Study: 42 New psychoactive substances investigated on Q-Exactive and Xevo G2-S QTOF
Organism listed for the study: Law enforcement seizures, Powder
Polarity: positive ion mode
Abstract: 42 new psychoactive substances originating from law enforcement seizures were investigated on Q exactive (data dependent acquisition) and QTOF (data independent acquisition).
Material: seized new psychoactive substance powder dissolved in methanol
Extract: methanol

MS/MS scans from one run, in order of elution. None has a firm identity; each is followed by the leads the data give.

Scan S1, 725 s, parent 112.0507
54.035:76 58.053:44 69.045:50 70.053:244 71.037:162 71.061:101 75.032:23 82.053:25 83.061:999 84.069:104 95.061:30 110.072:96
C4H6N3O+; most likely C4H5N3O as [M+H]+. No structure assigned. Some main peaks are unassigned, so the spectrum may be mixed.

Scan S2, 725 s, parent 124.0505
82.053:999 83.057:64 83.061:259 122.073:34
C5H6N3O+; most likely C5H5N3O as [M+H]+. No structure assigned. Estimated probability 0.75.
Ranked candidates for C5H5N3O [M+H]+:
- Pyrazinamide, NC(=O)c1cnccn1, p=16%
- 5-(isocyanatomethyl)-1H-imidazole, O=C=NCc1cnc[nH]1, p=3%
- not listed, p=81%

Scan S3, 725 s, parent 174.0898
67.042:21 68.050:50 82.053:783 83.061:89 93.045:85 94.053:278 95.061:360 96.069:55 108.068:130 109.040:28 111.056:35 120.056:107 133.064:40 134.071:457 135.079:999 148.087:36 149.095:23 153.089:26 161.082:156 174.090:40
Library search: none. No confident formula. Fragments with one fitting formula: 95.061 C5H7N2+, 83.061 C4H7N2+, 68.050 C4H6N+.
